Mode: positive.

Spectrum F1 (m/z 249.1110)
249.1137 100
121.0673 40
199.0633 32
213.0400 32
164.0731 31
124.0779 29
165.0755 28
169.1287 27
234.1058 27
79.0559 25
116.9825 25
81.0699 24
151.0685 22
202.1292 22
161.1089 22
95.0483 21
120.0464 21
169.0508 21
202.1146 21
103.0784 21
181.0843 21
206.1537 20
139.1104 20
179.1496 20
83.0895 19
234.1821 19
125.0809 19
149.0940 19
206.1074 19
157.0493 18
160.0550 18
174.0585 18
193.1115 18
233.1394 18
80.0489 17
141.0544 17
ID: Ion formula probably C12H18NaO4+. A better scan would help confirm this. Retention time: 3.3 min.

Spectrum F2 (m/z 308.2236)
308.2239 100 precursor
156.0769 98
290.2132 63 C18H28NO2+ (H2O lost)
108.0448 45 C6H6NO+
156.0098 41
92.0494 30 C6H6N+
195.0922 26
122.0617 21
136.0764 21 C8H10NO+ (C10H20O2 lost)
154.0630 18 C8H10O3+•
91.0546 16 C7H7+
291.2141 12
137.0966 12 C9H13O+ (C9H17NO2 lost)
165.0912 12 C10H13O2+ (C8H17NO lost)
85.0276 11 C4H5O2+
93.0692 10 C7H9+
127.0522 10
109.1010 10 C8H13+ (C10H17NO3 lost)
290.1668 10
218.0194 9
182.1568 9
155.0670 9
147.0801 8 C10H11O+ (C8H19NO2 lost)
245.0526 8
121.0681 8
293.2165 8
207.0910 8
103.0567 7
234.0853 7
95.0912 7
135.1214 7
147.0434 7
188.1455 7
206.1582 7
143.1038 7
173.0462 7
ID: C18H30NO3+; most likely C18H29NO3 as [M+H]+. No structure assigned. Estimated probability 0.84. Retention time: 3.2 min.
Chance of each structure for C18H29NO3 [M+H]+: CCCCCCCCCNC(Cc1ccc(O)cc1)C(=O)O (8%); 12-(4-hydroxyanilino)dodecanoic acid, O=C(O)CCCCCCCCCCCNc1ccc(O)cc1 (8%); CCCCCCCC(C)NC(Cc1ccc(O)cc1)C(=O)O (4%); not listed (80%)

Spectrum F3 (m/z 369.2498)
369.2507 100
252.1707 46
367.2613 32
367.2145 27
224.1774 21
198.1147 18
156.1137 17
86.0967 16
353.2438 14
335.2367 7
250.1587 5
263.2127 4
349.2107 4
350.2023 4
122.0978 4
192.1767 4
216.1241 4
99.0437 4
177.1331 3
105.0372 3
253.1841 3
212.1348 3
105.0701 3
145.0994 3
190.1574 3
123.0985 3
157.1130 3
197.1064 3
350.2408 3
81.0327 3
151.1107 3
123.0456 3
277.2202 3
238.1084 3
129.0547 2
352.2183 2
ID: Low-mass fragments fit 123.0456 C7H7O2+, 122.0978 C8H12N+, 105.0701 C8H9+, 86.0967 C5H12N+. Retention time: 3.2 min.

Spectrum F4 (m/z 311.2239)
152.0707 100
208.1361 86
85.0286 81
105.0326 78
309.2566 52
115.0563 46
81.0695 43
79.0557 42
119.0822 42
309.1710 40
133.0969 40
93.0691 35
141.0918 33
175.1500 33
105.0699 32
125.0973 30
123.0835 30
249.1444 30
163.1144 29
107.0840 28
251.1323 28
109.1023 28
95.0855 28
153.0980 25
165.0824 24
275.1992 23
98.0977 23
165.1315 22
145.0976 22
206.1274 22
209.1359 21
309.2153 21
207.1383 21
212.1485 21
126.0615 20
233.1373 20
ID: Ion formula probably C18H31O4+. A better scan would help confirm this. Some main peaks are unassigned, so the spectrum may be mixed. Retention time: 3.1 min.

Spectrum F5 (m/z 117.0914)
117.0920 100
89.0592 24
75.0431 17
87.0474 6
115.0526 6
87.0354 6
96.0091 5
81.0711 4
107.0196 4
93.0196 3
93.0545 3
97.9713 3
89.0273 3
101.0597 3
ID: C6H13O2+; most likely C6H12O2 as [M+H]+. No structure assigned. Retention time: 3.2 min.

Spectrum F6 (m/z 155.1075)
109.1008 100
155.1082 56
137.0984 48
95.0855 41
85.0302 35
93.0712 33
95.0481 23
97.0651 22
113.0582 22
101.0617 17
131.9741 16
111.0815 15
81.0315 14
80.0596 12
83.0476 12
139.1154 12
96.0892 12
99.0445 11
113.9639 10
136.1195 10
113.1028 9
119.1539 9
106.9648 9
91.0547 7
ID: Composition C9H15O2+; not identified further. Retention time: 3.4 min.

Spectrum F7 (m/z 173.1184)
155.1079 100 C9H15O2+ (H2O lost)
137.0973 44 C9H13O+ (2 H2O lost)
157.1232 32
109.1010 28 C8H13+ (CH2O2 + H2O lost)
83.0849 24 C6H11+ (C3H6O3 lost)
95.0858 22 C7H11+ (C2H6O3 lost)
119.0865 17 C9H11+ (3 H2O lost)
95.0515 14
100.1103 14
133.0197 12
79.0532 12
144.1071 12
151.0715 11
129.1117 11
84.9585 10
93.0560 10 C3H9O3+ (C6H8 lost)
133.0605 10
145.0708 10
77.0357 9
99.0821 9
105.0356 9
132.0435 9
105.0682 9
91.0558 9
153.0702 9
160.0746 8
112.1126 8
128.9864 8
146.9574 8
113.0962 8 C7H13O+ (C2H4O2 lost)
127.0066 8
146.0612 8
146.9754 8
90.9034 7
137.0642 6
173.1146 6
ID: C9H17O3+; most likely C9H16O3 as [M+H]+. No structure assigned. Estimated probability 0.80. Retention time: 3.2 min.

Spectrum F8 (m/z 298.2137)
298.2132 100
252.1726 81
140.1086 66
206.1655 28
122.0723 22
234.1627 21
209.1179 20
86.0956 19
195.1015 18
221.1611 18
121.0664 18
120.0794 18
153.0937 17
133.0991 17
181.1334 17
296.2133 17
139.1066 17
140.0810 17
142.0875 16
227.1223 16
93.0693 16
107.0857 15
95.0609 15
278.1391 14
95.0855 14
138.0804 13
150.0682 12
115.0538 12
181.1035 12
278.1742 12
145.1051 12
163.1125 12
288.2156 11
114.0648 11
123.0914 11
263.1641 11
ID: Neutral losses: C2H6O to 252.1726. Low-mass fragments fit 142.0875 C7H12NO2+, 140.1086 C8H14NO+, 123.0914 C7H11N2+, 107.0857 C8H11+, 95.0855 C7H11+, 95.0609 C5H7N2+. Formula candidates: C15H28N3O3+ (60% of fragment height). Retention time: 3.1 min.

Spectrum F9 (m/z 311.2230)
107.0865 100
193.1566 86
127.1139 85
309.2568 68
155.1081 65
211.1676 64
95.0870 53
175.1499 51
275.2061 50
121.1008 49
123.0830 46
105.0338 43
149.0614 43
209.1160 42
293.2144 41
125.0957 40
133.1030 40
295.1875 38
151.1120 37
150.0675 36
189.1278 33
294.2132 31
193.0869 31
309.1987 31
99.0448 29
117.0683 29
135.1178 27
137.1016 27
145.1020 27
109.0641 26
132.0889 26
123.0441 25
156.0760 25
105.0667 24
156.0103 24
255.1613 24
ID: Composition C18H31O4+; not identified further. A better scan would help confirm this. Retention time: 3.4 min.

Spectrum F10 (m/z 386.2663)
128.1078 100 C7H14NO+
241.1909 88 C13H25N2O2+ (C6H11NO3 lost)
367.2606 43
86.0960 37 C5H12N+
349.2503 34
269.1844 25
204.1764 20 C14H22N+ (C5H14N2O5 lost)
136.1134 18 C9H14N+
331.2416 17
206.1921 14 C14H24N+ (C5H12N2O5 lost)
350.2519 11
189.1138 9 C9H17O4+ (C10H19N3O lost)
230.1421 9
384.2483 8
211.1417 8
231.1714 8 C11H23N2O3+ (C8H13NO2 lost)
107.0860 7 C8H11+
368.2646 7
98.0980 7
99.0449 7 C5H7O2+
213.1976 7 C12H25N2O+ (C7H11NO4 lost)
207.1963 7
83.0877 6
215.1150 6
109.1011 6 C8H13+
167.1083 6 C10H15O2+
193.1228 6 C12H17O2+ (C7H19N3O3 lost)
135.1038 6
242.1951 6
150.1288 6 C10H16N+
290.1903 6
175.1068 6
205.1834 6
223.1798 6 C13H23N2O+ (C6H13NO4 lost)
86.0614 6 C4H8NO+
266.1181 6
ID: Ion formula probably C19H36N3O5+. A better scan would help confirm this. Estimated probability 0.73. Retention time: 3.3 min.

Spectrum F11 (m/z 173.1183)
95.0859 100 C7H11+ (C2H6O3 lost)
137.0973 33 C9H13O+ (2 H2O lost)
113.0954 23 C7H13O+ (C2H4O2 lost)
109.1016 16 C8H13+ (CH2O2 + H2O lost)
96.0876 9
85.1017 7 C6H13+ (C3H4O3 lost)
93.0681 5
138.0989 5
131.0045 4
117.0917 4
114.0984 4
155.1198 4
115.0530 3
129.0395 3
86.0961 3
95.0508 3
105.0356 3
111.0807 3
125.0974 3
148.0579 3
160.0612 3
85.0264 3
97.9935 3
98.9638 3
131.0869 3
146.0601 3
79.0536 2
111.9666 2
91.0519 2
100.1078 2
84.9567 2
99.0426 2
81.0711 2
83.0485 2
100.9698 2
155.1012 2
ID: C9H17O3+; most likely C9H16O3 as [M+H]+. No structure assigned. Estimated probability 0.85. Retention time: 3.3 min.
Chance of each structure for C9H16O3 [M+H]+: Prelactone B, CC(C)C1OC(=O)CC(O)C1C (19%); not listed (81%)

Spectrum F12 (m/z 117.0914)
117.0916 100 precursor
89.0591 44 C4H9O2+ (C2H4 lost)
75.0440 18 C3H7O2+ (C3H6 lost)
87.0456 9
107.0718 6
81.0689 4
88.0460 3
93.0559 3
86.8964 2
97.9906 2
97.0651 1
88.9129 1
84.0506 1
115.0346 1
ID: C6H13O2+; most likely C6H12O2 as [M+H]+. No structure assigned. A better scan would help confirm this. Estimated probability 0.92. Retention time: 3.2 min.
Chance of each structure for C6H12O2 [M+H]+: hexanoate, CCCCCC(=O)O (21%); 2-Methylvaleric Acid, CCCC(C)C(=O)O (10%); ethyl butanoate, CCCC(=O)OCC (10%); Methyl pentanoate, CCCCC(=O)OC (8%); 2-ethylbutyric acid, CCC(CC)C(=O)O (6%); not listed (45%)

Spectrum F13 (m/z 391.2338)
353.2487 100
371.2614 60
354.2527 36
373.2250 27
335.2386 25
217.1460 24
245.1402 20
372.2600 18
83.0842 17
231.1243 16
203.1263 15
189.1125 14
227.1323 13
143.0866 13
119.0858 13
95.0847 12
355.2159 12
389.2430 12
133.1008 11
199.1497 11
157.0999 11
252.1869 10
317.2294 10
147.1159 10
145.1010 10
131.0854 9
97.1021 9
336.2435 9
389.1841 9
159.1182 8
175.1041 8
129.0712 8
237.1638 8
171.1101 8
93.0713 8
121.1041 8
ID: Ion formula probably C19H35O8+. A better scan would help confirm this. Some main peaks are unassigned, so the spectrum may be mixed. Retention time: 3.3 min.

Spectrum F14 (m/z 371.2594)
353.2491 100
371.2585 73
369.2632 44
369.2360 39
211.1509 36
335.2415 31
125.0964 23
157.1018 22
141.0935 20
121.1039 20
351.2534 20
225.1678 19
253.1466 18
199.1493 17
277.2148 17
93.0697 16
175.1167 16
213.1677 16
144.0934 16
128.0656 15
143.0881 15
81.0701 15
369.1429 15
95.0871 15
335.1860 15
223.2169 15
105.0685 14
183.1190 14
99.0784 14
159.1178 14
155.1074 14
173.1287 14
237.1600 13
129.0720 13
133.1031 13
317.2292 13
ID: Composition C24H35O3+; not identified further. Retention time: 3.4 min.

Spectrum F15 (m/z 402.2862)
402.2874 100
95.0858 13 C7H11+
81.0695 10 C6H9+
181.1618 5
155.1434 4 C10H19O+
93.0707 4 C7H9+
137.1349 4
144.1026 3 C7H14NO2+
85.0273 3
325.2065 3
107.0868 3 C8H11+
400.2858 3
121.0999 2
233.0822 2
199.1647 2
400.2524 2
111.0818 2 C7H11O+
284.1918 2
217.1406 2
163.1451 2
106.0743 2
145.0510 1 C6H9O4+
247.0833 1
121.0642 1 C8H9O+
109.0670 1
135.1163 1 C10H15+
386.2144 1
193.1311 1
385.2178 1
119.0878 1
170.0994 1
229.1424 1
400.2137 1
163.1119 1 C11H15O+
205.1522 1
141.0931 1
ID: Ion formula probably C21H40NO6+. Estimated probability 0.59. Retention time: 3.4 min.

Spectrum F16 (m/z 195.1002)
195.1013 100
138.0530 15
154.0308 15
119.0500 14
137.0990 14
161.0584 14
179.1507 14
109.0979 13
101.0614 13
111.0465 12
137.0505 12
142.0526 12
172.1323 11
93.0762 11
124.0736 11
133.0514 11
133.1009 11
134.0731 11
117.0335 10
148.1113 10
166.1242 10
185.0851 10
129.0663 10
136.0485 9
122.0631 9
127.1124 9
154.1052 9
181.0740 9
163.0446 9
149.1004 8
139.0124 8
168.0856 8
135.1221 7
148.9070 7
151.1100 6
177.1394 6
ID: Composition C9H16NaO3+; not identified further. This ion alone may not settle the call. Retention time: 3.3 min.

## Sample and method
Organism or sample type: Homo sapiens
MS platform: maXis
Material: stool
Recent antibiotic use: Never
Clinical group: rotavirus vaccine responder
Extract: ethanol extraction
Project: CMI - UVA Fecal Metabolomics 10.11.2018
